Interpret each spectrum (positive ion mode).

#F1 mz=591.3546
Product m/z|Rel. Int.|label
116.075|6|
130.067|3|
131.076|2|
147.120|3|
184.078|2|
188.147|28|
189.150|5|
222.132|61|
223.134|8|
224.140|2|
229.161|6|C16H21O+
335.214|100|C22H27N2O+
336.217|29|
337.254|2|
355.267|14|C24H35O2+
356.272|2|
363.211|45|C23H27N2O2+
364.213|13|
365.216|2|
462.268|2|
476.293|9|C29H38N3O3+
477.297|6|C33H37N2O+
503.319|3|
520.346|2|
579.833|2|
587.824|3|
589.357|3|
589.830|45|
Assignment: Best ion formula, uncertain: C34H47N4O5+. Estimated probability 0.63. tR 387 s.

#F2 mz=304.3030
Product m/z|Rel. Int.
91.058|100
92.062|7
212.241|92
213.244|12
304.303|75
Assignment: Benzododecinium, CCCCCCCCCCCC[N+](C)(C)Cc1ccccc1 or a close isomer (C21H38N, [M]+). tR 387 s.

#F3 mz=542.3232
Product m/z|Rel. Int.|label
86.101|6|
104.111|31|
105.115|4|
125.003|4|
133.105|3|
135.123|3|
146.987|18|
157.103|3|
184.077|28|C12H10NO+
199.144|2|
215.181|2|
337.214|2|
337.275|10|
338.277|4|
421.124|8|
447.247|2|
473.202|3|
483.184|2|
483.250|100|C23H41NaO7P+ (C3H9N lost)
484.254|29|
485.261|4|
499.239|2|
499.376|3|
505.312|3|
506.330|3|
539.307|3|
540.316|4|
542.328|20|C26H50NNaO7P+ (precursor)
Assignment: C26H50NNaO7P+; most likely C26H50NO7P as [M+Na]+. No structure assigned. Estimated probability 0.96. tR 388 s.

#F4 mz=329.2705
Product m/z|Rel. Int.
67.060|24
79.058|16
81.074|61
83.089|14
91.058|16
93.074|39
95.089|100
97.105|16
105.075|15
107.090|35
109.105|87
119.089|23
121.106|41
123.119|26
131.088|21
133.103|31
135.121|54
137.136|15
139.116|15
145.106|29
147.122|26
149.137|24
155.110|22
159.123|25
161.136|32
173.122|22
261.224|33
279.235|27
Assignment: Composition C19H37O4+; not identified further. Some main peaks are unassigned, so the spectrum may be mixed. tR 396 s.

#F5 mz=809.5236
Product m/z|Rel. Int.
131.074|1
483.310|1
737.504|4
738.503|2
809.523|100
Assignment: C39H78NaO15+; most likely C39H78O15 as [M+Na]+. No structure assigned. Another ion of the same compound would help confirm this. Estimated probability 0.71. tR 396 s.

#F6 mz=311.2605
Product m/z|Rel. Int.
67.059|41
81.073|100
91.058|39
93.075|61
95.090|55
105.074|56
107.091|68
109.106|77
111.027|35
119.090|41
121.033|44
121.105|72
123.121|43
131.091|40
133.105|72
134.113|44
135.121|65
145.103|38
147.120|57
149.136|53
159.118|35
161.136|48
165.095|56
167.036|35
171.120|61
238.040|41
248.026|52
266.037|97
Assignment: Best ion formula, uncertain: C19H35O3+. Some main peaks are unassigned, so the spectrum may be mixed. tR 397 s.

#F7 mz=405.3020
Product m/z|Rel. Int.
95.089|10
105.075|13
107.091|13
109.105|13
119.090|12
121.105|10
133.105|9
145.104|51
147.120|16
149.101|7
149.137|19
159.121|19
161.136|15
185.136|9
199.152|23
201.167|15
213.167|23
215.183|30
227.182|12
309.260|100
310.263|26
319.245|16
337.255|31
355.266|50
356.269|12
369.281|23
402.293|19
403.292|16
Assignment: Composition C25H41O4+; not identified further. A better scan would help confirm this. tR 404 s.

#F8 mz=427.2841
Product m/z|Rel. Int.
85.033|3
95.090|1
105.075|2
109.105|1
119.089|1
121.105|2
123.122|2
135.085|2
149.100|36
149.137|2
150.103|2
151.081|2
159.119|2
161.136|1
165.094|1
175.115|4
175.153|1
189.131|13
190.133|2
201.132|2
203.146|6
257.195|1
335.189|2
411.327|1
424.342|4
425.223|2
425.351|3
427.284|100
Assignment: Composition C25H40NaO4+; not identified further. Another ion of the same compound would help confirm this. tR 404 s.

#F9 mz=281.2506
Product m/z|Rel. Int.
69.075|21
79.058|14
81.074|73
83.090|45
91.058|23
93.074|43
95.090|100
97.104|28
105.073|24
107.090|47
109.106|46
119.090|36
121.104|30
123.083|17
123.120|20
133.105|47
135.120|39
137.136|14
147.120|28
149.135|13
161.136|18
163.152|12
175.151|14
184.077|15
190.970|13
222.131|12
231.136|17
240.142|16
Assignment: Best ion formula, uncertain: C18H33O2+. Some main peaks are unassigned, so the spectrum may be mixed. tR 407 s.

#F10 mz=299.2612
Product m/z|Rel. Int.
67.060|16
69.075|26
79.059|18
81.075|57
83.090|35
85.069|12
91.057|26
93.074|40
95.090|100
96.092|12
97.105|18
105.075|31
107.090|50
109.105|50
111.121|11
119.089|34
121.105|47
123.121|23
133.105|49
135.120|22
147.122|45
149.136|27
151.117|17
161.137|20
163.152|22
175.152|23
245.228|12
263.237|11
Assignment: Composition C18H35O3+; not identified further. A better scan would help confirm this. Some main peaks are unassigned, so the spectrum may be mixed. tR 407 s.

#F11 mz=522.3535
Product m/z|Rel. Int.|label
86.101|5|
104.111|22|
105.115|2|
125.003|7|
131.076|3|
166.068|1|
184.077|100|C12H10NO+
185.079|6|
258.113|3|
339.290|4|C21H39O3+
340.289|1|
504.348|6|C26H51NO6P+ (H2O lost)
505.347|1|
519.311|4|
519.810|2|
520.332|2|
522.356|20|C26H53NO7P+ (precursor)
Assignment: Composition C26H53NO7P+; not identified further. Class: Glycerophospholipids. A better scan would help confirm this. Estimated probability 0.98. tR 410 s.

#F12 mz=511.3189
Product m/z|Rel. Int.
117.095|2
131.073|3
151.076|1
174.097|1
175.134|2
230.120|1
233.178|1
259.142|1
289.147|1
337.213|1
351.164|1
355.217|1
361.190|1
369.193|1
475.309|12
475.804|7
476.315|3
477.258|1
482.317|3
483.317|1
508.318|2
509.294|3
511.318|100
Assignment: Composition C26H49NaO6P+; not identified further. Another ion of the same compound would help confirm this. tR 411 s.

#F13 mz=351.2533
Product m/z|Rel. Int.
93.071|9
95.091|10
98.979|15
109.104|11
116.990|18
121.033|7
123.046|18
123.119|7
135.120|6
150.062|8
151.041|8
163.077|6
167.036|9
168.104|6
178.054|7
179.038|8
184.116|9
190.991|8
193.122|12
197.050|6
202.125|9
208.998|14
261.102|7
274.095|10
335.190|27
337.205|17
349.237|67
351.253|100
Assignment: Best ion formula, uncertain: C19H36NaO4+. Another ion of the same compound would help confirm this. tR 412 s.

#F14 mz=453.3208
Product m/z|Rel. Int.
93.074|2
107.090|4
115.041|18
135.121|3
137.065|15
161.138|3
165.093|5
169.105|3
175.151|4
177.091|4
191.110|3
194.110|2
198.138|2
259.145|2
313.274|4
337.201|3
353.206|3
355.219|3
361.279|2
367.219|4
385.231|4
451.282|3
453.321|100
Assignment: Composition C24H46NaO6+; not identified further. A better scan would help confirm this. tR 414 s.

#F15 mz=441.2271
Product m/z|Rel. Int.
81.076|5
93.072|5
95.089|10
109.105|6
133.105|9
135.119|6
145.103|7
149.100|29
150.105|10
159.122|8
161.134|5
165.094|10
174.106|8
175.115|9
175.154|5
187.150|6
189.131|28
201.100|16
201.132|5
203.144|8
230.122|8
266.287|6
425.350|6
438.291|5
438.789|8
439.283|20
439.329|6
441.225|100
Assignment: Best ion formula, uncertain: C24H34NaO6+. A better scan would help confirm this. tR 417 s.

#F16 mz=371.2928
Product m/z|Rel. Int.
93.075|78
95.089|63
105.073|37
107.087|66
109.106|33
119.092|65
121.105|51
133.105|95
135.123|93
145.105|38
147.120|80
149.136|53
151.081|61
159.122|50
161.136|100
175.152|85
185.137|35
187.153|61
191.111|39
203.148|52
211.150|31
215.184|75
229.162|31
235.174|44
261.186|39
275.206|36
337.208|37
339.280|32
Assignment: Composition C25H39O2+; not identified further. tR 420 s.

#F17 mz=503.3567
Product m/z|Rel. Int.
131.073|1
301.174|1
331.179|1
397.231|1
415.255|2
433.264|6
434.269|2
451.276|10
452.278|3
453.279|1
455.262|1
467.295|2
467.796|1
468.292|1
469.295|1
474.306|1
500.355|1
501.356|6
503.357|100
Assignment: Best ion formula, uncertain: C25H52NaO8+. Another ion of the same compound would help confirm this. tR 425 s.

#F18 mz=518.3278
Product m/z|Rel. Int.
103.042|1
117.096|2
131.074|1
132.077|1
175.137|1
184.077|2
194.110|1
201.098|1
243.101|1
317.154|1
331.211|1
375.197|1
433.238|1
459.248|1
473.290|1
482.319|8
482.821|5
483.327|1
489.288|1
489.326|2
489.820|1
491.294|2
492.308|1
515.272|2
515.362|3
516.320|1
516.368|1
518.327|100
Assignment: Best ion formula, uncertain: C26H49NO7P+. A better scan would help confirm this. tR 426 s.

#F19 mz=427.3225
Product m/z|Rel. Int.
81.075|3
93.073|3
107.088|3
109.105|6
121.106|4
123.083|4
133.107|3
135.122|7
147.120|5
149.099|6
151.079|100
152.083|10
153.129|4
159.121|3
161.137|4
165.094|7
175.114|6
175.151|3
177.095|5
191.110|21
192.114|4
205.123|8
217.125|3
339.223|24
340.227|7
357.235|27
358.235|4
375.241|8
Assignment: Best ion formula, uncertain: C28H43O3+. Some main peaks are unassigned, so the spectrum may be mixed. tR 434 s.

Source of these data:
Organism or sample type: Mus musculus
Instrument: impact
This injection: method: LC-MS C18 positive ESI, maXis Impact; material: feces; treatment: uninfected control; extract: 50% methanol; time: day 14 post-infection; health: healthy; infection phase: post; latitude and longitude as deposited: 32.84 N, 117.26 W
Keywords: Chagas, fecal, Trypanosoma cruzi
MassIVE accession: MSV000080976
